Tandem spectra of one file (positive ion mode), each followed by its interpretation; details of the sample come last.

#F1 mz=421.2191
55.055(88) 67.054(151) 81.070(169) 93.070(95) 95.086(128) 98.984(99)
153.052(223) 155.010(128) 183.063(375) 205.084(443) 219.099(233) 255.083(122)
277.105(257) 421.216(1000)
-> Ranked ion formulas (unconfirmed): C21H34NaO7+ (96% of fragment height). Low-mass fragments fit 95.086 C7H11+, 93.070 C7H9+, 81.070 C6H9+, 67.054 C5H7+, 55.055 C4H7+. It comes off at 3.0 min.

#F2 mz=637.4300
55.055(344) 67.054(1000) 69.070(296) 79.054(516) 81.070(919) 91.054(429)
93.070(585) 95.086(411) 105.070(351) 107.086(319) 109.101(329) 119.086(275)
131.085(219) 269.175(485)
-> Tentative composition C36H61O9+. This ion alone may not settle the call. (p = 0.61). It comes off at 2.8 min.
Peak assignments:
269.175: C15H25O4+
131.085: C10H11+
119.086: C9H11+
109.101: C8H13+
107.086: C8H11+
105.070: C8H9+
95.086: C7H11+
93.070: C7H9+
91.054: C7H7+
81.070: C6H9+
79.054: C6H7+
69.070: C5H9+
67.054: C5H7+
55.055: C4H7+

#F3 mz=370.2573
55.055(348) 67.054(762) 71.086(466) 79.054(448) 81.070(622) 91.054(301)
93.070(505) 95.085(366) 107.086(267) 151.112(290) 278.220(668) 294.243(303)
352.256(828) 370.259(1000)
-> Tentative composition C20H36NO5+. (p = 0.72). It comes off at 2.9 min.
Peak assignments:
370.259: precursor
294.243: C18H32NO2+ (C2H4O3 lost)
151.112: C10H15O+
107.086: C8H11+
95.085: C7H11+
93.070: C7H9+
91.054: C7H7+
81.070: C6H9+
79.054: C6H7+
71.086: C5H11+
67.054: C5H7+
55.055: C4H7+

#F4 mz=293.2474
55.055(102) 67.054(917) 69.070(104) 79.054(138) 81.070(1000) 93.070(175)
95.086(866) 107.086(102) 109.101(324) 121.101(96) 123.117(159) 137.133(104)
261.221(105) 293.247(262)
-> A weak lead: FA 18:3 methyl ester, C19H32O2, [M+H]+. (p = 0.59). It comes off at 3.1 min.
Peak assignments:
293.247: precursor
261.221: C18H29O+ (CH4O lost)
137.133: C10H17+ (C9H16O2 lost)
123.117: C9H15+ (C10H18O2 lost)
121.101: C9H13+ (C10H20O2 lost)
109.101: C8H13+ (C11H20O2 lost)
107.086: C8H11+ (C11H22O2 lost)
95.086: C7H11+ (C12H22O2 lost)
93.070: C7H9+
81.070: C6H9+
79.054: C6H7+
69.070: C5H9+
67.054: C5H7+
55.055: C4H7+

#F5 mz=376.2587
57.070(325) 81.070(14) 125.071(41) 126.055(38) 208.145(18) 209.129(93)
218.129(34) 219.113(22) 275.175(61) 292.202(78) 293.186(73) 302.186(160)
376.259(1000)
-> [M+H]+ of C21H33N3O3, probably CC(C)(C)C(=O)Nc1cc(NC(=O)C(C)(C)C)cc(NC(=O)C(C)(C)C)c1. Likely class: Benzene and substituted derivatives. (p = 0.75). It comes off at 2.8 min.
Possible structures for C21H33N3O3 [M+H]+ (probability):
CC(C)(C)C(=O)Nc1cc(NC(=O)C(C)(C)C)cc(NC(=O)C(C)(C)C)c1, p=0.75
not listed, p=0.25
Peak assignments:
376.259: precursor
302.186: C17H24N3O2+ (C4H10O lost)
293.186: C16H25N2O3+ (C5H9N lost)
292.202: C16H26N3O2+ (*Nc1cc(NC(=O)C(C)(C)C)cc(NC(=O)C(C)(C)C)c1)
275.175: C16H23N2O2+ (*c1cc(NC(=O)C(C)(C)C)cc(NC(=O)C(C)(C)C)c1)
219.113: C12H15N2O2+ (C9H19NO lost)
218.129: C12H16N3O+ (C9H18O2 lost)
209.129: C11H17N2O2+ (C10H17NO lost)
208.145: C11H18N3O+ (C10H16O2 lost)
126.055: C6H8NO2+
125.071: C6H9N2O+
81.070: C6H9+
57.070: C4H9+ (*C(C)(C)C)

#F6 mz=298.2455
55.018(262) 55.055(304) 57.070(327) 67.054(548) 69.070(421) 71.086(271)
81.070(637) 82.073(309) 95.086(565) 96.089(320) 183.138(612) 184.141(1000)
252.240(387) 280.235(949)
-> The ion is C18H33O3+. What was isolated is the M+1 isotope of that ion. (p = 0.98). It comes off at 3.0 min.

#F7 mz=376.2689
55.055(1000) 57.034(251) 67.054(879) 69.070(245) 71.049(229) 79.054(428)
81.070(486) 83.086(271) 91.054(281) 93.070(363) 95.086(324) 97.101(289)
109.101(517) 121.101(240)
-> C19H38NO6+; most likely C19H34O6 as [M+NH4]+. No structure assigned. (p = 0.85). It comes off at 3.1 min.
Peak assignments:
121.101: C9H13+
109.101: C8H13+
97.101: C7H13+
95.086: C7H11+
93.070: C7H9+
91.054: C7H7+
83.086: C6H11+
81.070: C6H9+
79.054: C6H7+
71.049: C4H7O+
69.070: C5H9+
67.054: C5H7+
57.034: C3H5O+
55.055: C4H7+

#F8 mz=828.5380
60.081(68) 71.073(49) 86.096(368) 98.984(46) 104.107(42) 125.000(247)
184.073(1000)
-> Tentative composition C44H79NO11P+. Likely class: Glycerophospholipids. (p = 0.87). It comes off at 3.2 min.
Peak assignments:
184.073: C5H15NO4P+
125.000: C2H6O4P+
104.107: C5H14NO+
98.984: H4O4P+
86.096: C5H12N+
60.081: C3H10N+

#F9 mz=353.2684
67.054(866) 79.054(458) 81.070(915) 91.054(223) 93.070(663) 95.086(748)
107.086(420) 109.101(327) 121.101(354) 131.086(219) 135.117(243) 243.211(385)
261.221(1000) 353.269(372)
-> A weak lead: MG 18:3, C21H36O4, [M+H]+. (p = 0.57). It comes off at 3.1 min.
Peak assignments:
353.269: precursor
261.221: C18H29O+ (C3H8O3 lost)
243.211: C18H27+ (C3H10O4 lost)
135.117: C10H15+
131.086: C10H11+
121.101: C9H13+
109.101: C8H13+
107.086: C8H11+
95.086: C7H11+
93.070: C7H9+
91.054: C7H7+
81.070: C6H9+
79.054: C6H7+
67.054: C5H7+

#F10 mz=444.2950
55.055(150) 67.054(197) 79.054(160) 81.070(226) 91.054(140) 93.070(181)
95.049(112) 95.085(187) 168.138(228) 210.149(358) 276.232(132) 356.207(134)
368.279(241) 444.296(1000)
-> Tentative composition C23H42NO7+. The call may need more than this one scan. (p = 0.52). It comes off at 2.8 min.
Peak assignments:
444.296: precursor
368.279: C21H38NO4+ (C2H4O3 lost)
356.207: C18H30NO6+ (C5H12O lost)
276.232: C18H30NO+ (C5H12O6 lost)
210.149: C12H20NO2+
168.138: C10H18NO+
95.085: C7H11+
95.049: C6H7O+
93.070: C7H9+
91.054: C7H7+
81.070: C6H9+
79.054: C6H7+
67.054: C5H7+
55.055: C4H7+

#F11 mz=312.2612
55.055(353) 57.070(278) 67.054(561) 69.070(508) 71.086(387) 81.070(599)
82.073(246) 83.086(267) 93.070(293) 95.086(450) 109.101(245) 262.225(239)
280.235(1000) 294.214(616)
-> The ion is C19H35O3+. What was isolated is the M+1 isotope of that ion. (p = 0.98). It comes off at 3.2 min.

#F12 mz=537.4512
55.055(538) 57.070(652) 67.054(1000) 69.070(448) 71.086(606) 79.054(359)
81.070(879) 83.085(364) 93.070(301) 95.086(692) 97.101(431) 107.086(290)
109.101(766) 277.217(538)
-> Tentative composition C33H61O5+. (p = 0.81). It comes off at 3.2 min.
Peak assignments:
277.217: C18H29O2+
109.101: C8H13+
107.086: C8H11+
97.101: C7H13+
95.086: C7H11+
93.070: C7H9+
83.085: C6H11+
81.070: C6H9+
79.054: C6H7+
71.086: C5H11+
69.070: C5H9+
67.054: C5H7+
57.070: C4H9+
55.055: C4H7+

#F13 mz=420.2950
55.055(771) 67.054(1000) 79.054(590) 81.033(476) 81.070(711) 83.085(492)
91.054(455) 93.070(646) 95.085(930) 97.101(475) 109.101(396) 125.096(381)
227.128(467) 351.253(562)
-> Tentative composition C21H42NO7+. (p = 0.68). It comes off at 2.8 min.
Peak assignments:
227.128: C12H19O4+ (C9H23NO3 lost)
125.096: C8H13O+
109.101: C8H13+
97.101: C7H13+
95.085: C7H11+
93.070: C7H9+
91.054: C7H7+
83.085: C6H11+
81.070: C6H9+
81.033: C5H5O+
79.054: C6H7+
67.054: C5H7+
55.055: C4H7+

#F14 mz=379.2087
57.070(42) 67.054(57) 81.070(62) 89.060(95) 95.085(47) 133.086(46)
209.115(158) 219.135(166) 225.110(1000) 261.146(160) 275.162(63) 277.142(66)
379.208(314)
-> Tentative composition C19H32NaO6+. A better scan would help confirm this. (p = 0.69). It comes off at 3.0 min.
Peak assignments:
379.208: precursor
277.142: C14H22NaO4+ (C5H10O2 lost)
275.162: C15H24NaO3+ (C4H8O3 lost)
261.146: C14H22NaO3+ (C5H10O3 lost)
225.110: C10H18NaO4+ (C9H14O2 lost)
219.135: C12H20NaO2+ (C7H12O4 lost)
209.115: C10H18NaO3+ (C9H14O3 lost)
133.086: C6H13O3+
95.085: C7H11+
89.060: C4H9O2+
81.070: C6H9+
67.054: C5H7+
57.070: C4H9+

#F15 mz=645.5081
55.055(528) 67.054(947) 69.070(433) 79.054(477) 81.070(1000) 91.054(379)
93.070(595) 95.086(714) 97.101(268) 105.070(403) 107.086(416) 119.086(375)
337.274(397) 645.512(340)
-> Tentative composition C40H69O6+. (p = 0.69). It comes off at 3.2 min.
Peak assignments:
645.512: precursor
337.274: C21H37O3+
119.086: C9H11+
107.086: C8H11+
105.070: C8H9+
97.101: C7H13+
95.086: C7H11+
93.070: C7H9+
91.054: C7H7+
81.070: C6H9+
79.054: C6H7+
69.070: C5H9+
67.054: C5H7+
55.055: C4H7+

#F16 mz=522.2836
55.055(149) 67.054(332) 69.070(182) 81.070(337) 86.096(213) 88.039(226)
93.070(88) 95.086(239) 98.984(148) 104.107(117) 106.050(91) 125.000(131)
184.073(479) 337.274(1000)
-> Likely the lipid LPS 18:2 (C24H44NO9P, [M+H]+). (p = 0.84). It comes off at 2.9 min.
Peak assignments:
337.274: C21H37O3+ (C3H8NO6P lost)
184.073: C5H15NO4P+
125.000: C2H6O4P+
106.050: C3H8NO3+
104.107: C5H14NO+
98.984: H4O4P+
95.086: C7H11+
93.070: C7H9+
88.039: C3H6NO2+
86.096: C5H12N+
81.070: C6H9+
69.070: C5H9+
67.054: C5H7+
55.055: C4H7+

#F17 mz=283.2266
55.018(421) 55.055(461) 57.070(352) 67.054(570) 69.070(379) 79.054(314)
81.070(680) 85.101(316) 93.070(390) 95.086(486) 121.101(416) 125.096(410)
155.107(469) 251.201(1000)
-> A weak lead: FA 16:2;O methyl ester, C17H30O3, [M+H]+. (p = 0.50). It comes off at 3.1 min.
Peak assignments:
251.201: C16H27O2+ (CH4O lost)
155.107: C9H15O2+ (C8H16O lost)
125.096: C8H13O+ (C9H18O2 lost)
121.101: C9H13+ (C8H18O3 lost)
95.086: C7H11+ (C10H20O3 lost)
93.070: C7H9+ (C10H22O3 lost)
85.101: C6H13+ (C11H18O3 lost)
81.070: C6H9+
79.054: C6H7+
69.070: C5H9+
67.054: C5H7+
57.070: C4H9+
55.055: C4H7+
55.018: C3H3O+

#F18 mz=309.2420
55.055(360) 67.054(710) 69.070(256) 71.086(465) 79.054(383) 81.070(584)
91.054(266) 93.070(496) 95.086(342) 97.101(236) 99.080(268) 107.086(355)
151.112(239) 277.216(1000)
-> A weak lead: FA 18:3;O methyl ester, C19H32O3, [M+H]+. (p = 0.64). It comes off at 3.1 min.
Peak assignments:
277.216: C18H29O2+ (CH4O lost)
151.112: C10H15O+ (C9H18O2 lost)
107.086: C8H11+
99.080: C6H11O+
97.101: C7H13+
95.086: C7H11+
93.070: C7H9+
91.054: C7H7+
81.070: C6H9+
79.054: C6H7+
71.086: C5H11+
69.070: C5H9+
67.054: C5H7+
55.055: C4H7+

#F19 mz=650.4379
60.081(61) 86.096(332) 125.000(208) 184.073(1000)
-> Likely the lipid PC 25:1;O (C33H65NO9P, [M]+). (p = 0.70). It comes off at 3.1 min.
Peak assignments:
184.073: C5H15NO4P+
125.000: C2H6O4P+
86.096: C5H12N+
60.081: C3H10N+

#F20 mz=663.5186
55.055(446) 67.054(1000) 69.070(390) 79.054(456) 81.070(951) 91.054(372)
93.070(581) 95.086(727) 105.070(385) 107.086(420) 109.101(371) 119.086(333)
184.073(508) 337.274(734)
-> Low-mass fragments fit 119.086 C9H11+, 109.101 C8H13+, 107.086 C8H11+, 105.070 C8H9+, 95.086 C7H11+, 93.070 C7H9+, 91.054 C7H7+, 81.070 C6H9+, 79.054 C6H7+, 69.070 C5H9+, 67.054 C5H7+, 55.055 C4H7+. Commonly read as 91.054 (benzyl or tropylium), though other structures fit. It comes off at 3.2 min.

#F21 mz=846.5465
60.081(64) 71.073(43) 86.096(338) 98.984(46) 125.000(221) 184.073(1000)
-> A weak lead: PC 36:4;O4, C44H80NO12P, [M+H]+. (p = 0.51). It comes off at 3.2 min.
Peak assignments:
184.073: C5H15NO4P+
125.000: C2H6O4P+
98.984: H4O4P+
86.096: C5H12N+
60.081: C3H10N+

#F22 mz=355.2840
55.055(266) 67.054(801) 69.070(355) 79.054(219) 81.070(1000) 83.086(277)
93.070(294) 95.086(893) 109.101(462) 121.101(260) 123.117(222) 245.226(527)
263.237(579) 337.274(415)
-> C21H39O4+; most likely C21H38O4 as [M+H]+. No structure assigned. (p = 0.97). It comes off at 3.1 min.
Peak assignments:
337.274: C21H37O3+ (H2O lost)
263.237: C18H31O+ (C3H8O3 lost)
245.226: C18H29+ (C3H10O4 lost)
123.117: C9H15+
121.101: C9H13+
109.101: C8H13+
95.086: C7H11+
93.070: C7H9+
83.086: C6H11+
81.070: C6H9+
79.054: C6H7+
69.070: C5H9+
67.054: C5H7+
55.055: C4H7+

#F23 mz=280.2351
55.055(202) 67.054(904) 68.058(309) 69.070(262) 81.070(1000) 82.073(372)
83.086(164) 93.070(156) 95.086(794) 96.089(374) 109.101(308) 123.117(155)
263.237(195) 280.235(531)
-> The ion is C18H31O2+. Likely class: Fatty Acyls. What was isolated is the M+1 isotope of that ion. (p = 0.98). It comes off at 3.2 min.

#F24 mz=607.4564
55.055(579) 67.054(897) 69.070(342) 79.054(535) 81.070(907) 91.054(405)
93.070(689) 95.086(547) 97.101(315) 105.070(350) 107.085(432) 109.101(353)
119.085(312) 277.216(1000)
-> Tentative composition C36H63O7+. This ion alone may not settle the call. (p = 0.84). It comes off at 2.8 min.
Peak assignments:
277.216: C18H29O2+
119.085: C9H11+
109.101: C8H13+
107.085: C8H11+
105.070: C8H9+
97.101: C7H13+
95.086: C7H11+
93.070: C7H9+
91.054: C7H7+
81.070: C6H9+
79.054: C6H7+
69.070: C5H9+
67.054: C5H7+
55.055: C4H7+

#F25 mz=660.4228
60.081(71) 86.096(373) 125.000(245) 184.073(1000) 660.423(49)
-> A weak lead: PC 26:2;O2, C34H64NO10P, [M+H-H2O]+. (p = 0.51). It comes off at 3.1 min.
Peak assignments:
660.423: precursor
184.073: C5H15NO4P+
125.000: C2H6O4P+
86.096: C5H12N+
60.081: C3H10N+

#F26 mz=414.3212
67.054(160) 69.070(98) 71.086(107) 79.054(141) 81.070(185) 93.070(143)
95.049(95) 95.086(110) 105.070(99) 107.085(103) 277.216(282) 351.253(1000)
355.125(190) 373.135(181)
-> The ion is C23H44NO5+. Likely class: Fatty Acyls. A better scan would help confirm this. (p = 0.94). It comes off at 2.9 min.
Peak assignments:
351.253: C21H35O4+ (C2H9NO lost)
107.085: C8H11+
105.070: C8H9+
95.086: C7H11+
95.049: C6H7O+
93.070: C7H9+
81.070: C6H9+
79.054: C6H7+
71.086: C5H11+
69.070: C5H9+
67.054: C5H7+

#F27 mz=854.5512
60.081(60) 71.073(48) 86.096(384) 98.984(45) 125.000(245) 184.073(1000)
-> A weak lead: PC 38:6;O3, C46H80NO11P, [M+H]+. (p = 0.64). It comes off at 3.3 min.
Peak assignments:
184.073: C5H15NO4P+
125.000: C2H6O4P+
98.984: H4O4P+
86.096: C5H12N+
60.081: C3H10N+

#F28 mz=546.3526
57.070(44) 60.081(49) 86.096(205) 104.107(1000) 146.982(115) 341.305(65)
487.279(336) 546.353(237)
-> C26H54NNaO7P+; most likely C26H54NO7P as [M+Na]+. No structure assigned. Likely class: Glycerophospholipids. (p = 0.99). It comes off at 3.0 min.
Peak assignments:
546.353: precursor
487.279: C23H45NaO7P+ (C3H9N lost)
341.305: C21H41O3+
146.982: C2H5NaO4P+
104.107: C5H14NO+
86.096: C5H12N+
60.081: C3H10N+
57.070: C4H9+

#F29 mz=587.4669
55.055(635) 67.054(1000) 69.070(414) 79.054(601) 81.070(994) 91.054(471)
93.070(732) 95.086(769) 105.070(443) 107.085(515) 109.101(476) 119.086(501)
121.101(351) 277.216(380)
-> Tentative composition C37H63O5+. It comes off at 3.2 min.
Peak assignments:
277.216: C18H29O2+
121.101: C9H13+
119.086: C9H11+
109.101: C8H13+
107.085: C8H11+
105.070: C8H9+
95.086: C7H11+
93.070: C7H9+
91.054: C7H7+
81.070: C6H9+
79.054: C6H7+
69.070: C5H9+
67.054: C5H7+
55.055: C4H7+

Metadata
Species: Mus musculus
MS platform: Q Exactive
Study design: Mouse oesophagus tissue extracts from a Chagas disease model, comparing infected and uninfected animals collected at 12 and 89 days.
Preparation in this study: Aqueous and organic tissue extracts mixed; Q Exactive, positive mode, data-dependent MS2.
Material: oesophagus tissue
Method: Q Exactive, positive mode, ddMS2
Extract: aqueous and organic extracts mixed
Project: Mice GIMap Oesophagus Positive
